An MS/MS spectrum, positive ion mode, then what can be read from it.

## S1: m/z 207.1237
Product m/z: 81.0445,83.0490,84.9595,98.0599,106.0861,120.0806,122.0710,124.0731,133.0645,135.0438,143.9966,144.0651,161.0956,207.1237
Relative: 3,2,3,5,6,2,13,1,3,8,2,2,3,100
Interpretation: Best ion formula, uncertain: C10H15N4O+. The call may need more than this one scan. Confidence 0.56. Eluted at 22 s.
Annotated peaks: 81.0445: C4H5N2+; 83.0490: C5H7O+; 98.0599: C5H8NO+; 120.0806: C8H10N+ (C2H5N3O lost); 122.0710: C6H8N3+ (C4H7NO lost); 207.1237: C10H15N4O+ (precursor)

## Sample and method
Sample origin: Alternaria
Mass spectrometer: Q Exactive
Sample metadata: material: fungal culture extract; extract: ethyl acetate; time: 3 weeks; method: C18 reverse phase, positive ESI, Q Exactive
Data set: Chemical and Genetic Fungal Diversity
Tags: LCMS, ALTERNARIA
